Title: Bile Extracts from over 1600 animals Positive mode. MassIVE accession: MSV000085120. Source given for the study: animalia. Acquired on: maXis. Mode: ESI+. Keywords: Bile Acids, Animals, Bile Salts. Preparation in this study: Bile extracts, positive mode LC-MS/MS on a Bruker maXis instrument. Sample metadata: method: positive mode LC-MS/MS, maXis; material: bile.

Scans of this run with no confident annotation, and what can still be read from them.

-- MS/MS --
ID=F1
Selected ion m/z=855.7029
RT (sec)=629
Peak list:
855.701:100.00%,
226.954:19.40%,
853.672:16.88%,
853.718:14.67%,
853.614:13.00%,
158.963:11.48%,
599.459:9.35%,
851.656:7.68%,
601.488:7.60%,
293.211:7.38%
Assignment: Ion formula probably C49H95N2O9+. This ion alone may not settle the call.

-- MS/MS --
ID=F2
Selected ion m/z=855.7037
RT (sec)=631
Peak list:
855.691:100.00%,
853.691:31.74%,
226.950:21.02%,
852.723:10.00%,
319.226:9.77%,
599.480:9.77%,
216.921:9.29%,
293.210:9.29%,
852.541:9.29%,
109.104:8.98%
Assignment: Ion formula probably C49H95N2O9+. This ion alone may not settle the call.

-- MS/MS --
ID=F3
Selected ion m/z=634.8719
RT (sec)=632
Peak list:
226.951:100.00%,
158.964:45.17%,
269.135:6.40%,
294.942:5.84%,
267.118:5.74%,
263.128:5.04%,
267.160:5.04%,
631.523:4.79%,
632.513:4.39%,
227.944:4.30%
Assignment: Reads as inorganic or metal-containing ion. Estimated probability 0.80.

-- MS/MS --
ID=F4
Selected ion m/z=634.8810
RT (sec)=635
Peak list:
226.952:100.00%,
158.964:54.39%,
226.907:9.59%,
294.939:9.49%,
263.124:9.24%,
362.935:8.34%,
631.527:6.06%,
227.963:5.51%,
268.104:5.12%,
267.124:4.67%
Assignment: Reads as inorganic or metal-containing ion. Estimated probability 0.80.

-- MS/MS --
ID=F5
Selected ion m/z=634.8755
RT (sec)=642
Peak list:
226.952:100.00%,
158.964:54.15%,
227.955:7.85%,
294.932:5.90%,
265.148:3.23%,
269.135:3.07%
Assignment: Reads as inorganic or metal-containing ion. Estimated probability 0.80.

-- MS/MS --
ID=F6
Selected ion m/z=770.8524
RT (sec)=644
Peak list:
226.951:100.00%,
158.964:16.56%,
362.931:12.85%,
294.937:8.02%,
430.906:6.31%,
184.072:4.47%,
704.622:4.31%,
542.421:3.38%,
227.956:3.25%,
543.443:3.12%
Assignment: Reads as salt cluster ion (C11H7O18F6Na10+). Estimated probability 0.90.

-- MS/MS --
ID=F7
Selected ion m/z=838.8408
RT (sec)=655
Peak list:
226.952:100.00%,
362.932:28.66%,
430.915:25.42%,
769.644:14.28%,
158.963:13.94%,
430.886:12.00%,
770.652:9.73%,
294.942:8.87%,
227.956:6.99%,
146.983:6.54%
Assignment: Reads as salt cluster ion (C12H8O20F6Na11+). Estimated probability 0.89.

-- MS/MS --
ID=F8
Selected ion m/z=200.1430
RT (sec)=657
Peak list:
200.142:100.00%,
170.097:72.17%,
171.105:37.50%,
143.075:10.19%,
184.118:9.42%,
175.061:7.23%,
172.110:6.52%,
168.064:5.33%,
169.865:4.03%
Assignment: Ion C14H18N+, likely [M+H]+ of C14H17N; structure open. This scan alone may not settle the call. Estimated probability 0.78.
Peaks:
170.097 C12H12N+ (loss of C2H6)
200.142 C14H18N+ (precursor)

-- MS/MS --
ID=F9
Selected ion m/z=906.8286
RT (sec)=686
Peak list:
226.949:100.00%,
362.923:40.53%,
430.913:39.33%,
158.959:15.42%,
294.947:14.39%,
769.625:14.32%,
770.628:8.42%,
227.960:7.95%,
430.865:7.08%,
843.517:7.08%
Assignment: Reads as salt cluster ion (C13H13O26Na14+). This scan alone may not settle the call. Estimated probability 0.88.

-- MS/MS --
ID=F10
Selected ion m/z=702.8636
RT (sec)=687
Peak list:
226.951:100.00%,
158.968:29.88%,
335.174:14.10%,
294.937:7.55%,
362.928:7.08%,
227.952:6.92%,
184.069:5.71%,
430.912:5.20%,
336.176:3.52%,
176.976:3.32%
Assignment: Reads as salt cluster ion (C7H14O21P2Na9+). This scan alone may not settle the call. Estimated probability 0.73.

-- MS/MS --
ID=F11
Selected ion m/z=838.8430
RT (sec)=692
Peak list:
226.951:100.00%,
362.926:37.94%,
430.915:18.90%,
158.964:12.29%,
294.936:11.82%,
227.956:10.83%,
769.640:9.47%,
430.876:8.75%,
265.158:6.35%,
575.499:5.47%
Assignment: Reads as salt cluster ion (C12H8O20F6Na11+). Estimated probability 0.89.

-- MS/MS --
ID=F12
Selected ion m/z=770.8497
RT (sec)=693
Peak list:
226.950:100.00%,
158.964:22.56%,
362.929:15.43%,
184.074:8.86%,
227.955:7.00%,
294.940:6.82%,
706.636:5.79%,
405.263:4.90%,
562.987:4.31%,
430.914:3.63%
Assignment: Reads as salt cluster ion (C11H7O18F6Na10+). Estimated probability 0.90.

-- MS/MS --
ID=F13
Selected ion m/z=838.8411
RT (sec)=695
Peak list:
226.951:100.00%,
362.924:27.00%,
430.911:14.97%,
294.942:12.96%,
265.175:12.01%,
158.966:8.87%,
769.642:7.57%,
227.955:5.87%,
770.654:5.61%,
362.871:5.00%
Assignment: Reads as salt cluster ion (C12H8O20F6Na11+). Estimated probability 0.89.

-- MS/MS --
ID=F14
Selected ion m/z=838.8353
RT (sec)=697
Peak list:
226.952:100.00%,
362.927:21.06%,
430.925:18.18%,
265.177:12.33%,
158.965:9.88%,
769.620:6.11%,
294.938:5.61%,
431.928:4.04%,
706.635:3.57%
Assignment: Reads as salt cluster ion (C12H8O20F6Na11+). This scan alone may not settle the call. Estimated probability 0.88.

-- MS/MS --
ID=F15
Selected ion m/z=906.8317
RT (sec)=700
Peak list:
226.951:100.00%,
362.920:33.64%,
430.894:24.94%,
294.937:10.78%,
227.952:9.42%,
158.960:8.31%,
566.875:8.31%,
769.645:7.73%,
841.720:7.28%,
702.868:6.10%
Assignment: Reads as salt cluster ion (C13H13O26Na14+). This scan alone may not settle the call. Estimated probability 0.85.

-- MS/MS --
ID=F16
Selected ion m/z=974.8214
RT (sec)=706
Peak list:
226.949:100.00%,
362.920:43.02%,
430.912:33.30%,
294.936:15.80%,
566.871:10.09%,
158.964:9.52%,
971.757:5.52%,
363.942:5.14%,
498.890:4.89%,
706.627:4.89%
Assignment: Reads as salt cluster ion (C14H14O28Na15+). Estimated probability 0.65.

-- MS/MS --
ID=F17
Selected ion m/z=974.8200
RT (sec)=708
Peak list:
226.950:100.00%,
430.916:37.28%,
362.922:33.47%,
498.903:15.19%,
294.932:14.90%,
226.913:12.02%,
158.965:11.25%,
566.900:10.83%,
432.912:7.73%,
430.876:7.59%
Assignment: Reads as salt cluster ion (C14H14O28Na15+). Estimated probability 0.65.

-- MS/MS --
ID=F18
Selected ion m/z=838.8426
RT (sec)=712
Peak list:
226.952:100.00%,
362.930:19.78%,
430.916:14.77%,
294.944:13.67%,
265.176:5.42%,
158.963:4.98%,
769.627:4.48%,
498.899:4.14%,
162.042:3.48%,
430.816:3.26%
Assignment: Reads as salt cluster ion (C12H8O20F6Na11+). Estimated probability 0.89.

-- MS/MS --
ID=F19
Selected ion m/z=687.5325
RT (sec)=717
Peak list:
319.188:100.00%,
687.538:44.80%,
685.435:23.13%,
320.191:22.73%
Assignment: Ranked ion formulas (unconfirmed): C39H76O7P+ 0.44.

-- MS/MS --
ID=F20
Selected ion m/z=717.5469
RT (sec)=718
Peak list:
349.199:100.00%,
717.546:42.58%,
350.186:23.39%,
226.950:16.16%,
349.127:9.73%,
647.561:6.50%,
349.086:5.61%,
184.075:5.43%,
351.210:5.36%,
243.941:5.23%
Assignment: Ion C45H74NaO5+, likely [M+Na]+ of C45H74O5; structure open. This scan alone may not settle the call. Estimated probability 0.74.
Ranked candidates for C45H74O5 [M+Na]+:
CCCCCC(O)C=CC1C(O)CC(O)C1CC=CCC(=O)OC1CCC2(C)C(=CCC3C2CCC2(C)C(C(C)CCCC(C)C)CCC32)C1, p=0.33
other, p=0.67

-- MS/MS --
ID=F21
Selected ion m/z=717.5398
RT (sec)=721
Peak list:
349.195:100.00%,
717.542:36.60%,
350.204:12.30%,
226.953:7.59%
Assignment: Ion formula probably C45H74NaO5+.

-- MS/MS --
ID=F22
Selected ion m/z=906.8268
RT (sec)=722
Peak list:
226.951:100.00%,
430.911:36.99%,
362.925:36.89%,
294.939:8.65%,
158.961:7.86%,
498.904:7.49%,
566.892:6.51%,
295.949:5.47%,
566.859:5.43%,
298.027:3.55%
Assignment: Reads as salt cluster ion (C13H13O26Na14+). Estimated probability 0.90.

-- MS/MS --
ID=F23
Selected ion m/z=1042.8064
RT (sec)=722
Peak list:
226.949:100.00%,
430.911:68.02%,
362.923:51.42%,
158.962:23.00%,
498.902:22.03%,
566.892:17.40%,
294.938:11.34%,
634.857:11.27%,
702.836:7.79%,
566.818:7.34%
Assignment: Reads as salt cluster ion (C15H11O26F6Na14+). Estimated probability 0.94.

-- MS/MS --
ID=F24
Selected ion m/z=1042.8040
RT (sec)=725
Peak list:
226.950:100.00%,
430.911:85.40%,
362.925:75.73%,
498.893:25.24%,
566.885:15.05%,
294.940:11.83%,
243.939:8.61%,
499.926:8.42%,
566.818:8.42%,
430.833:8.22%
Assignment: Reads as salt cluster ion (C15H13O28F3Na15+). Estimated probability 0.95.

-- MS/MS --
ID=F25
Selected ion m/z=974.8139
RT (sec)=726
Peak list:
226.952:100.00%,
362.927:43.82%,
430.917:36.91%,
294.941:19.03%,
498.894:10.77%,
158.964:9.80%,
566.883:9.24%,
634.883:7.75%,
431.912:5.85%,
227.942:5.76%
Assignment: Reads as salt cluster ion (C14H14O28Na15+). Estimated probability 0.65.

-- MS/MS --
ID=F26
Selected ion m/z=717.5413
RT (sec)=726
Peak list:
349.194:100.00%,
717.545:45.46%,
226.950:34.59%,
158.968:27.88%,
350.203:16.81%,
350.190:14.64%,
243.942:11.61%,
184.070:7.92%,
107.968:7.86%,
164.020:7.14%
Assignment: Ion C45H74NaO5+, likely [M+Na]+ of C45H74O5; structure open.

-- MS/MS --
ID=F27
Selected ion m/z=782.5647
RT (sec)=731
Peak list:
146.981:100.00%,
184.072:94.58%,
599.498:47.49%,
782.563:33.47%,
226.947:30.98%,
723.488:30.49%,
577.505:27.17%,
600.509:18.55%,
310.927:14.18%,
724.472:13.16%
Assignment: Ion formula probably C42H82NNaO8P+. Estimated probability 0.76.
Peaks:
146.981 C2H5NaO4P+
723.488 C39H73NaO8P+ (loss of C3H9N)
782.563 C42H82NNaO8P+ (precursor)

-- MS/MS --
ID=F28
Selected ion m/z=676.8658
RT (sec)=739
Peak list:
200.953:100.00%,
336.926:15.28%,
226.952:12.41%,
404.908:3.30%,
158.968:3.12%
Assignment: Reads as inorganic or metal-containing ion. Estimated probability 0.80.

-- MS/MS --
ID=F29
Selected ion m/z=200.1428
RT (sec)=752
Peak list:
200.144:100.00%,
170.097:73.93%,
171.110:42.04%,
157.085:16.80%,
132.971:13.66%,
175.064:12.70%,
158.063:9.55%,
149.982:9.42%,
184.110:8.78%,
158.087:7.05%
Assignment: Ion formula probably C14H18N+.

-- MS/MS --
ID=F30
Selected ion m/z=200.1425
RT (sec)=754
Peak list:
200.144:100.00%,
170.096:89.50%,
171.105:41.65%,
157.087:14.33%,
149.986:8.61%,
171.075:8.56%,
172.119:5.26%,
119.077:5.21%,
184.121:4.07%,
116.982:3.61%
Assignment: Ion formula probably C14H18N+. Estimated probability 0.53.
Peaks:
170.096 C12H12N+ (loss of C2H6)
200.144 C14H18N+ (precursor)
Ranked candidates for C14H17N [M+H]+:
6-butan-2-yl-2-methylquinoline, CCC(C)c1ccc2nc(C)ccc2c1, p=0.06
2-butan-2-yl-4-methylquinoline, CCC(C)c1cc(C)c2ccccc2n1, p=0.06
other, p=0.88

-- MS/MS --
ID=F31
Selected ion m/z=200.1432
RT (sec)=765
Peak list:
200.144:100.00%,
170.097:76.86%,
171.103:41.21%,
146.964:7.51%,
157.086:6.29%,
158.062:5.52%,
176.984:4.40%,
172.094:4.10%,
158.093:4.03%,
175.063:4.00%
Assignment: Ion formula probably C14H18N+. Estimated probability 0.53.
Peaks:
170.097 C12H12N+ (loss of C2H6)
200.144 C14H18N+ (precursor)
Ranked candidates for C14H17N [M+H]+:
6-butan-2-yl-2-methylquinoline, CCC(C)c1ccc2nc(C)ccc2c1, p=0.06
2-butan-2-yl-4-methylquinoline, CCC(C)c1cc(C)c2ccccc2n1, p=0.06
other, p=0.88

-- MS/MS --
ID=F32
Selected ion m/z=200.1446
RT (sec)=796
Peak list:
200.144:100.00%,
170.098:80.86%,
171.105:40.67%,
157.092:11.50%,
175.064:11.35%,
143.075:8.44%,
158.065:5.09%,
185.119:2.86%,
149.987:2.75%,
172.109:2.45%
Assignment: Ion formula probably C14H18N+. This scan alone may not settle the call.

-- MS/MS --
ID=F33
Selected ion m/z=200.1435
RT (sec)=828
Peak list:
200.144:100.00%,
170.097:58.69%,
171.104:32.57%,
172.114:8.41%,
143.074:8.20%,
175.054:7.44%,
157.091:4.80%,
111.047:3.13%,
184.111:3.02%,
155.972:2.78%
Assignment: Ion C14H18N+, likely [M+H]+ of C14H17N; structure open. This scan alone may not settle the call. Estimated probability 0.83.
Peaks:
170.097 C12H12N+ (loss of C2H6)
184.111 C13H14N+ (loss of CH4)
200.144 C14H18N+ (precursor)
